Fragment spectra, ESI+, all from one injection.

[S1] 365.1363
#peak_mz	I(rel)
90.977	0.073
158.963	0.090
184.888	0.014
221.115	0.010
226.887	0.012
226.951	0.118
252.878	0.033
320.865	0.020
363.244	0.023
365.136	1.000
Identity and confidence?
Tentative composition C20H22NaO5+. This scan alone may not settle the call. Observed at 9.4 min.

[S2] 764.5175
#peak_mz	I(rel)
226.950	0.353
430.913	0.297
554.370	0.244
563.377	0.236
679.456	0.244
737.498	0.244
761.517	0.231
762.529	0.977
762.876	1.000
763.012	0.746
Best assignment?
Tentative composition C43H75NO8P+. This scan alone may not settle the call. Observed at 9.4 min.

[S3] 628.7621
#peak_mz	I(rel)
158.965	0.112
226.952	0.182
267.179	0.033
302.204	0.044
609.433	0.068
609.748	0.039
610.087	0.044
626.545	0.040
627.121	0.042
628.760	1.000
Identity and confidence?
Likely inorganic or metal-containing ion. Observed at 9.4 min.

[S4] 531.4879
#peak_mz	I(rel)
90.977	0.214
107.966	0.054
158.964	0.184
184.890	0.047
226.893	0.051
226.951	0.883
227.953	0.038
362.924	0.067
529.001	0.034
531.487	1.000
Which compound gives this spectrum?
Tentative composition C32H64N2NaO2+. This ion alone may not settle the call. Much of the strong signal is not assigned to this ion. Observed at 9.7 min.

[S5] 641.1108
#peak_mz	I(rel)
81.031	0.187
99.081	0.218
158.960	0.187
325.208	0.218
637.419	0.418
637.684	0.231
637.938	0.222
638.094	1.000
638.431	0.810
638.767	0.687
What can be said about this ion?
Tentative composition C30H25O16+. This scan alone may not settle the call. Much of the strong signal is not assigned to this ion. Observed at 9.7 min.

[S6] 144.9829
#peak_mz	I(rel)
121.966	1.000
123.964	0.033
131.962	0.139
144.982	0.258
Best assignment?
Likely inorganic or metal-containing ion. Observed at 9.7 min.

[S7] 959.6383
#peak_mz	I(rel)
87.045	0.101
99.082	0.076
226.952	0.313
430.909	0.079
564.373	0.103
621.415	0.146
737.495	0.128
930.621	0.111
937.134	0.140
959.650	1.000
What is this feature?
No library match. No formula scored well. Low-mass fragments fit 87.045 C4H7O2+. Observed at 9.8 min.

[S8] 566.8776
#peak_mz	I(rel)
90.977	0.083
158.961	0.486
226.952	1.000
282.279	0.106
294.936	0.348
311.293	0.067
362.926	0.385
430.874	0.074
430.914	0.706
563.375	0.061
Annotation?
Likely inorganic or metal-containing ion. Observed at 9.8 min.

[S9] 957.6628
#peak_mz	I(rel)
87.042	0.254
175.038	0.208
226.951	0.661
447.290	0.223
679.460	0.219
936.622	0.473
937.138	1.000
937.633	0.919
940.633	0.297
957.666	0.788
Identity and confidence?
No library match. No formula scored well. Neutral losses: NH3 to 940.633. Observed at 9.8 min.

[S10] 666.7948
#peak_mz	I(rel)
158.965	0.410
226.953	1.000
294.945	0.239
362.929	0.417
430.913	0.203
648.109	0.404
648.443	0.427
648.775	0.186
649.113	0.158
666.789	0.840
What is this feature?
Likely inorganic or metal-containing ion. This scan alone may not settle the call. Observed at 9.9 min.

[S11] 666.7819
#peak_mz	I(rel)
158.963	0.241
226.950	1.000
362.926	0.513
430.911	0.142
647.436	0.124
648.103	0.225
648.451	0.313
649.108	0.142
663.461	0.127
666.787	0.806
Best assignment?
Likely inorganic or metal-containing ion. This scan alone may not settle the call. Observed at 9.9 min.

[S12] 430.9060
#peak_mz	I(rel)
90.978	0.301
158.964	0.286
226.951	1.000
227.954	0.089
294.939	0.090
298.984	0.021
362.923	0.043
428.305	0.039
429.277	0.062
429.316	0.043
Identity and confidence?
Likely inorganic or metal-containing ion. Observed at 9.9 min.

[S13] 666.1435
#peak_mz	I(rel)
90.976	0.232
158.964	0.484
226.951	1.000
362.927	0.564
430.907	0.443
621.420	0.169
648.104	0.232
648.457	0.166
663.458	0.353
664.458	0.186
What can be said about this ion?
Likely inorganic or metal-containing ion. This scan alone may not settle the call. Observed at 9.9 min.

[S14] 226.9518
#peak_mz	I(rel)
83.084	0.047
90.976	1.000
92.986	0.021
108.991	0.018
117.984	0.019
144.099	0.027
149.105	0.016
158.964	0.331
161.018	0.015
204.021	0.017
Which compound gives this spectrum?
Likely salt cluster ion: C3HO4F3Na3+. Observed at 9.9 min.

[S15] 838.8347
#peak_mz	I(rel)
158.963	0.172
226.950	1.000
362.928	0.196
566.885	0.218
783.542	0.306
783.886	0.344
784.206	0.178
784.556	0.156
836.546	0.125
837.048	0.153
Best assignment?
Likely salt cluster ion: C12H8O20F6Na11+. This scan alone may not settle the call. Observed at 9.9 min.

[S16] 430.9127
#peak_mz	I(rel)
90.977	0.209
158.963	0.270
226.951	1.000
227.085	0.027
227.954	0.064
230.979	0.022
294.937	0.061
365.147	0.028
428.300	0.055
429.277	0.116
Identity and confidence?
Likely inorganic or metal-containing ion. Observed at 9.9 min.

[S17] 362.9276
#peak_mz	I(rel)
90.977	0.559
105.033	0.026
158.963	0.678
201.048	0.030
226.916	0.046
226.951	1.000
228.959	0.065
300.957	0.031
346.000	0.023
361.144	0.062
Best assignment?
Likely inorganic or metal-containing ion. Observed at 9.9 min.

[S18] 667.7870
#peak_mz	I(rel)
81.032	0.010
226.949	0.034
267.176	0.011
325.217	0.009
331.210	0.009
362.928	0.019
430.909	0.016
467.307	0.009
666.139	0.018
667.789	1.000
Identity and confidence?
Likely inorganic or metal-containing ion. This scan alone may not settle the call. Observed at 10.0 min.

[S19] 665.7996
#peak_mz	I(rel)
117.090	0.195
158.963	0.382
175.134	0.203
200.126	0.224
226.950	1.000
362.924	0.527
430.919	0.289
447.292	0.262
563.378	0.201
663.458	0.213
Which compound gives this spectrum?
Likely inorganic or metal-containing ion. This scan alone may not settle the call. Observed at 10.0 min.

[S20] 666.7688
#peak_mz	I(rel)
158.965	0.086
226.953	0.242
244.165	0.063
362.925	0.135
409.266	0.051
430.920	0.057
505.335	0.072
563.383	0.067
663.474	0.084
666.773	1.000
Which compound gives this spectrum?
Likely inorganic or metal-containing ion. This scan alone may not settle the call. Observed at 10.0 min.

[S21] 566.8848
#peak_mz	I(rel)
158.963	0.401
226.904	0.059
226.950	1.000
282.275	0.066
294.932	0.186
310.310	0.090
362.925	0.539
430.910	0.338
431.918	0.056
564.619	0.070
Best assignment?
Likely inorganic or metal-containing ion. Observed at 10.1 min.

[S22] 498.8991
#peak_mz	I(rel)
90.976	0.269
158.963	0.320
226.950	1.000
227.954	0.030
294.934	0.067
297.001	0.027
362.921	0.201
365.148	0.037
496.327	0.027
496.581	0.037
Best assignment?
Likely inorganic or metal-containing ion. Observed at 10.1 min.

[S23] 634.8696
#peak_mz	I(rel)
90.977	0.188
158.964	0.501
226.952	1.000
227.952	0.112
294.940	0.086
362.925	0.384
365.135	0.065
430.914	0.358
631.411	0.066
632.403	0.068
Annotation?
Likely inorganic or metal-containing ion. Observed at 10.2 min.

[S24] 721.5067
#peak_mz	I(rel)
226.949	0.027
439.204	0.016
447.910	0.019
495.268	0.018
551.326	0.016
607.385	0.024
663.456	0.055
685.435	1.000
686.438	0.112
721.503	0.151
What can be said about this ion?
Tentative composition C44H70N2O4P+. This ion alone may not settle the call. Much of the strong signal is not assigned to this ion. Observed at 10.3 min.

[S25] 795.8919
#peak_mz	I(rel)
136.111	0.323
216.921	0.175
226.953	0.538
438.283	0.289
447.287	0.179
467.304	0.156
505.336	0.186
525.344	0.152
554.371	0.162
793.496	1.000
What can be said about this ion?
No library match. No formula scored well. Low-mass fragments fit 136.111 C9H14N+. Observed at 10.4 min.

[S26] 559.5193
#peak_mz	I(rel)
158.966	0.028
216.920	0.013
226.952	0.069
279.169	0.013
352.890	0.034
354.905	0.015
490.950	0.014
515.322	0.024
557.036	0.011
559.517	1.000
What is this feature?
The ion is C34H68N2NaO2+. This ion alone may not settle the call. Observed at 10.4 min.

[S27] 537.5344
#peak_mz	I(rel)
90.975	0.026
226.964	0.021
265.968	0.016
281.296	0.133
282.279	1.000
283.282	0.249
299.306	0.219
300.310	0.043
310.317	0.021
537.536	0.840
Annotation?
Tentatively N-[2-(hexadecanoylamino)ethyl]hexadecanamide, CCCCCCCCCCCCCCCC(=O)NCCNC(=O)CCCCCCCCCCCCCCC or a related isomer (C34H68N2O2, [M+H]+). This scan alone may not settle the call. Observed at 10.5 min.
Ranked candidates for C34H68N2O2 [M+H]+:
  N-[2-(hexadecanoylamino)ethyl]hexadecanamide, CCCCCCCCCCCCCCCC(=O)NCCNC(=O)CCCCCCCCCCCCCCC: 70%
  not listed: 30%
Peak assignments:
  281.296 C18H37N2+
  282.279 C18H36NO+
  299.306 C18H39N2O+
  537.536 precursor

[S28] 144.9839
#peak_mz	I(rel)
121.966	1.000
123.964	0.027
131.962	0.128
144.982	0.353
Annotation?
Tentative composition C5H2N2NaS+. This scan alone may not settle the call. Much of the strong signal is not assigned to this ion. Observed at 10.5 min.

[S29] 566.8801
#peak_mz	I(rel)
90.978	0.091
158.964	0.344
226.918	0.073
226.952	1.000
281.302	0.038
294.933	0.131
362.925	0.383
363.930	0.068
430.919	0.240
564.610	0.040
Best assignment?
Likely inorganic or metal-containing ion. Observed at 10.6 min.

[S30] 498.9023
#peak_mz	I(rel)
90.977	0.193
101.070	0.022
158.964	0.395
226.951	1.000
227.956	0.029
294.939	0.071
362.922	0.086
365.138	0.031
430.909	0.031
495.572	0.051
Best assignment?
Likely inorganic or metal-containing ion. Observed at 10.6 min.

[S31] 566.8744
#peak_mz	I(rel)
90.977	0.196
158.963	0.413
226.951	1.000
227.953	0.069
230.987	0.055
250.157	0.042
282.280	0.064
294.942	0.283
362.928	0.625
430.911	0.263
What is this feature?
Likely inorganic or metal-containing ion. Observed at 10.6 min.

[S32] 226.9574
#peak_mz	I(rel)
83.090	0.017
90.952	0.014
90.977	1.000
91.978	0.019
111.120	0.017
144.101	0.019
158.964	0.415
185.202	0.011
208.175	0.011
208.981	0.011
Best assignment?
Likely inorganic or metal-containing ion. This scan alone may not settle the call. Observed at 10.6 min.

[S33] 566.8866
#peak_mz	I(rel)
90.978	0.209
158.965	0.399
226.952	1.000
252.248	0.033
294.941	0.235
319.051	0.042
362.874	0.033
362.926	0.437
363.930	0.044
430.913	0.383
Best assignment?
Likely inorganic or metal-containing ion. Observed at 10.7 min.

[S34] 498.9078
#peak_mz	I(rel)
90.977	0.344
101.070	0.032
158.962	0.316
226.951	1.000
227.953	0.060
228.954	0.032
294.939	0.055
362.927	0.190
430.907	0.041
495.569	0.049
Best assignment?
Likely inorganic or metal-containing ion. Observed at 10.7 min.

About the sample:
Source: Homo sapiens
Instrument: maXis
Preparation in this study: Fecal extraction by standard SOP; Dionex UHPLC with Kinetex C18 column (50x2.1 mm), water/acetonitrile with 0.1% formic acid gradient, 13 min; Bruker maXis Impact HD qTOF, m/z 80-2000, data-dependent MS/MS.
Run details: material: feces
Title: Danone fermentation study
Tags: fecal, fermentation, fermented foods
